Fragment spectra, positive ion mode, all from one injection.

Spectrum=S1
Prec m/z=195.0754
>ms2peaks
187.0846 Th / 447
180.0974 Th / 716
170.0555 Th / 673
169.1322 Th / 716
159.0908 Th / 691
154.0734 Th / 2283
153.0625 Th / 498
149.1091 Th / 494
142.0654 Th / 578
137.0712 Th / 800
136.0735 Th / 600 "C8H10NO+ (CHNO2 lost)"
135.0412 Th / 905
132.0776 Th / 520
126.0660 Th / 454
125.0694 Th / 10000 "C6H9N2O+ (C3H2O2 lost)"
124.1115 Th / 596
120.0810 Th / 1221
117.0555 Th / 920
115.0517 Th / 632
110.0684 Th / 1974
105.0658 Th / 465
98.0566 Th / 822
-> Likely formula C9H10N2O3 ([M+H]+, ion C9H11N2O3+). A better scan would help confirm this. Estimated probability 0.78. Retention time: 118 s.

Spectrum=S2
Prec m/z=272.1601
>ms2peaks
266.1599 Th / 943
260.1126 Th / 1407
249.1340 Th / 2238
249.0991 Th / 1244
232.1305 Th / 1599
231.1216 Th / 4795
221.0960 Th / 1110
217.1325 Th / 1150
215.1370 Th / 8584 "C10H19N2O3+ (C2H3NO lost)"
195.0872 Th / 1201 "C10H13NO3+•"
175.1184 Th / 1680
158.0902 Th / 1019 "C6H12N3O2+"
155.0877 Th / 2336
152.1408 Th / 1610
130.0491 Th / 1306 "C5H8NO3+"
129.1016 Th / 3667 "C6H13N2O+"
127.0848 Th / 5449 "C6H11N2O+"
115.0844 Th / 1012 "C5H11N2O+"
112.0834 Th / 1904
110.0695 Th / 10000 "C5H8N3+"
109.0754 Th / 943 "C6H9N2+"
95.0602 Th / 1052 "C5H7N2+"
-> Likely formula C12H21N3O4 ([M+H]+, ion C12H22N3O4+). Estimated probability 0.83. Retention time: 112 s.
Structure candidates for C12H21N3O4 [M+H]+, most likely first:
- Gly-Pro-Val, CC(C)C(NC(=O)C1CCCN1C(=O)CN)C(=O)O 0.29
- something else 0.71

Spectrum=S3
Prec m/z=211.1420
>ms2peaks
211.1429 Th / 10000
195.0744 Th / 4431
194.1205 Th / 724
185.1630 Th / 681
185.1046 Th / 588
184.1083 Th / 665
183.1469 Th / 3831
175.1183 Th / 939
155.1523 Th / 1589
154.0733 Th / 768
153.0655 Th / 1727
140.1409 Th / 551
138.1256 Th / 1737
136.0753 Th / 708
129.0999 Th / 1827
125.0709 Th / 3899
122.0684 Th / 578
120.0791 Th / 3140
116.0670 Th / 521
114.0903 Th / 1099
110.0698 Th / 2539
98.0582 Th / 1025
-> Best ion formula, uncertain: C11H19N2O2+. A better scan would help confirm this. Retention time: 124 s.

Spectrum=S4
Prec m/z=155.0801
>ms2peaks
155.0798 Th / 10000 "C7H11N2O2+ (precursor)"
153.0619 Th / 591
146.9904 Th / 145
138.0490 Th / 187
137.0734 Th / 141
128.0859 Th / 460
127.0854 Th / 3054 "C6H11N2O+ (CO lost)"
125.0689 Th / 169 "C6H9N2O+ (CH2O lost)"
115.0565 Th / 149
114.0427 Th / 147
112.0744 Th / 216 "C6H10NO+ (HNCO lost)"
110.0576 Th / 244
99.0901 Th / 821 "C5H11N2+ (C2O2 lost)"
99.0628 Th / 300
98.0588 Th / 787 "C5H8NO+ (C2H3NO lost)"
-> Tentatively Cyclo-prolylglycine, O=C1NCC(=O)N2CCCC12 or a related isomer (C7H10N2O2, [M+H]+). A better scan would help confirm this. Estimated probability 0.59. Retention time: 125 s.
Structure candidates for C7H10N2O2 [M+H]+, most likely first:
- Cyclo-prolylglycine, O=C1NCC(=O)N2CCCC12 0.59
- 1-prop-2-enylpiperazine-2,5-dione, C=CCN1CC(=O)NCC1=O 0.15
- 4-prop-2-enylpiperazine-2,6-dione, C=CCN1CC(=O)NC(=O)C1 0.04
- something else 0.22

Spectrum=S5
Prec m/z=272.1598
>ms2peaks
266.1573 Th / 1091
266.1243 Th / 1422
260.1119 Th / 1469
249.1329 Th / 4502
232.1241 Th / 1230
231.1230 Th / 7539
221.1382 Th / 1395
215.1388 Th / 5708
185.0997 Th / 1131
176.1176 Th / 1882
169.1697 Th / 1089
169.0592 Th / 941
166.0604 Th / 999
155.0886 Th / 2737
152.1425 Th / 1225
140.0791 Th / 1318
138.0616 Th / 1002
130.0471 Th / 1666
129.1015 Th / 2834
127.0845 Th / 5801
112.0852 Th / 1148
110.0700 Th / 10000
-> Likely formula C12H21N3O4 ([M+H]+, ion C12H22N3O4+). Retention time: 115 s.

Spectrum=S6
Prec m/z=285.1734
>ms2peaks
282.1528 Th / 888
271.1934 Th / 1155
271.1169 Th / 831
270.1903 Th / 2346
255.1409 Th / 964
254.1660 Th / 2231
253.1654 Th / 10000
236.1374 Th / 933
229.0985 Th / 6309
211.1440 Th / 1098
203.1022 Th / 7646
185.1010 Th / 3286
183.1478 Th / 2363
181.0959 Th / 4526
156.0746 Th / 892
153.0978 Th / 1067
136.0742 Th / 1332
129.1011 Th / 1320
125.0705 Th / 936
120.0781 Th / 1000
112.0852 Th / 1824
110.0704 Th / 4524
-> Small ions: 125.0705 C6H9N2O+, 112.0852 C5H10N3+. Retention time: 121 s.

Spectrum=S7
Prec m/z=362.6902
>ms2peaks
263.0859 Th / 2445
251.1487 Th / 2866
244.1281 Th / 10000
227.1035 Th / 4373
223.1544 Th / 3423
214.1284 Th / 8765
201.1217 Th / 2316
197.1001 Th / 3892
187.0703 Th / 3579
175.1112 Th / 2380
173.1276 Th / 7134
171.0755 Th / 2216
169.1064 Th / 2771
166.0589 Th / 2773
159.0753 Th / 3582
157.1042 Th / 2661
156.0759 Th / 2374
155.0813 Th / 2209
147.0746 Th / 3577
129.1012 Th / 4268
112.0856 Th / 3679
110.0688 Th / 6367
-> Small ions: 147.0746 C5H11N2O3+, 129.1012 C6H13N2O+. Retention time: 95 s.

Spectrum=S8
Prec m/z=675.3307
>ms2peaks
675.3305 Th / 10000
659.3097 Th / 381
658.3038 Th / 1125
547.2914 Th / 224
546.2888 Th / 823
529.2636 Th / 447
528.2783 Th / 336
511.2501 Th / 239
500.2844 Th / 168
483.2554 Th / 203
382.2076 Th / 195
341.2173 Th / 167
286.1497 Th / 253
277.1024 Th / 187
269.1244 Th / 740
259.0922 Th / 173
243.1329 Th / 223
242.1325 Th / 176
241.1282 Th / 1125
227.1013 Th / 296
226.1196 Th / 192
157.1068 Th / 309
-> No annotation. Retention time: 127 s.

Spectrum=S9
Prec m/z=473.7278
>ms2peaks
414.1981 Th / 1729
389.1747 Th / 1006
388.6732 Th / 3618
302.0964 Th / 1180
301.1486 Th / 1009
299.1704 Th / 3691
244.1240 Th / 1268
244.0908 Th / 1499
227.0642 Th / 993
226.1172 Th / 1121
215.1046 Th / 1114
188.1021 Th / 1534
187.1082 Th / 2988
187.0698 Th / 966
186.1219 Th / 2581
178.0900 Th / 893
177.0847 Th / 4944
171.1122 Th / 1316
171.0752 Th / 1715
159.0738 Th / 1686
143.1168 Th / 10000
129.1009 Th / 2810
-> Small ions: 143.1168 C7H15N2O+. Retention time: 117 s.

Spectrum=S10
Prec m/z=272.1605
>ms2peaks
266.1607 Th / 997
266.1252 Th / 1465
260.1125 Th / 1002
249.1341 Th / 1521
249.0975 Th / 1545
231.1214 Th / 4565
215.1378 Th / 3252 "C10H19N2O3+ (C2H3NO lost)"
186.0849 Th / 1229 "C7H12N3O3+ (C5H10O lost)"
185.0999 Th / 1162
176.1198 Th / 1216
166.0596 Th / 1798
157.1057 Th / 1044
155.0846 Th / 1776
152.1414 Th / 1321 "C10H18N+"
129.1010 Th / 2544 "C6H13N2O+"
127.0846 Th / 5010 "C6H11N2O+"
120.0793 Th / 1035 "C8H10N+"
115.0843 Th / 1049
112.0853 Th / 1956 "C5H10N3+"
111.0732 Th / 1545
110.0696 Th / 10000 "C5H8N3+"
101.0700 Th / 1025 "C4H9N2O+"
-> Likely formula C12H21N3O4 ([M+H]+, ion C12H22N3O4+). Estimated probability 0.85. Retention time: 120 s.
Structure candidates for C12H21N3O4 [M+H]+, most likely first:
- Gly-Pro-Val, CC(C)C(NC(=O)C1CCCN1C(=O)CN)C(=O)O 0.29
- something else 0.71

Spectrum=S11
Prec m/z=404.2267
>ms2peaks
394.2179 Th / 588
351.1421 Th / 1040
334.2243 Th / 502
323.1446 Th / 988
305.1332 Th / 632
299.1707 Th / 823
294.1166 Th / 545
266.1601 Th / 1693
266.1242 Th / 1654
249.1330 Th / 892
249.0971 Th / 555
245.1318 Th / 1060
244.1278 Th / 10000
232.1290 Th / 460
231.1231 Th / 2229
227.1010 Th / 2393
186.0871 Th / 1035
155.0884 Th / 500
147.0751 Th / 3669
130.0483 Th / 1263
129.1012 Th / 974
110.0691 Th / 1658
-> Small ions: 130.0483 C5H8NO3+, 129.1012 C6H13N2O+. Retention time: 115 s.

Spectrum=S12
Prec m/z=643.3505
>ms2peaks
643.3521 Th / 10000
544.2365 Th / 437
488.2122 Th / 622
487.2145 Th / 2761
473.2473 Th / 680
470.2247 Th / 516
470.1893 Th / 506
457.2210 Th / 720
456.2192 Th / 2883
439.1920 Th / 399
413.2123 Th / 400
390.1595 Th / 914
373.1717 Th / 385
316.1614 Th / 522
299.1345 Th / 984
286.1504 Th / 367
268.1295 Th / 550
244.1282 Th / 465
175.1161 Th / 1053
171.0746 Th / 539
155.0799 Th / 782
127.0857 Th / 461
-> Small ions: 171.0746 C7H11N2O3+, 127.0857 C6H11N2O+. Retention time: 113 s.

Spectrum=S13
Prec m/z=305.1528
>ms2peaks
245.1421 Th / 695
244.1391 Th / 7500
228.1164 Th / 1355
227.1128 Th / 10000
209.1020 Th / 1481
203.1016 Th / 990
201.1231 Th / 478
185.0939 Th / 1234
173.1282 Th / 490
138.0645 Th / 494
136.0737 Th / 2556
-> Tentative formulas, best first: C13H25N2O4S+ 0.25. Retention time: 107 s.

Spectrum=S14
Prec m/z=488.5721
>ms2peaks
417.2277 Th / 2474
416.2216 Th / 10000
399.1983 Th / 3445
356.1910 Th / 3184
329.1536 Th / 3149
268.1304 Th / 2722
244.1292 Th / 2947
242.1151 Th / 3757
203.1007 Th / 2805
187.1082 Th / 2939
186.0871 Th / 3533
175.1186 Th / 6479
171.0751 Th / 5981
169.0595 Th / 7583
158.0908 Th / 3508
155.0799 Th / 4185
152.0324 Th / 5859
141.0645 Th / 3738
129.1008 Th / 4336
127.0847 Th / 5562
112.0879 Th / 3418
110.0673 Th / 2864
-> Unassigned. Retention time: 123 s.

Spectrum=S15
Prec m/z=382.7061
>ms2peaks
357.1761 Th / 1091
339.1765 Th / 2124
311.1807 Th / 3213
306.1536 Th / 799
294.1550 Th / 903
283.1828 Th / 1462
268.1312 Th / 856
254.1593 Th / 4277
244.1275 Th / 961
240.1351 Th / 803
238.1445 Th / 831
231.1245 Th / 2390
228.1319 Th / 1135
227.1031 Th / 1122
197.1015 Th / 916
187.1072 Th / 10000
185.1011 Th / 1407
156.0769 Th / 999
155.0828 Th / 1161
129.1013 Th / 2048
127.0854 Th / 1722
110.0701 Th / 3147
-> Small ions: 129.1013 C6H13N2O+. Retention time: 120 s.

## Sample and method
Organism or sample type: Staphylococcus aureus
Acquired on: maXis
Preparation in this study: Supernatant adsorbed on XAD16 resin (4 h shaking), eluted with methanol, freeze-dried, resuspended; UPLC C18 (Kinetex 50x2.1 mm), maXis Q-TOF, ESI positive.
Run details: method: C18 reversed phase, ESI positive, maXis Q-TOF; setting: anaerobic culture; treatment: monoculture; material: culture supernatant XAD16 extract; medium: BHI liquid medium; strain: JE2
Project: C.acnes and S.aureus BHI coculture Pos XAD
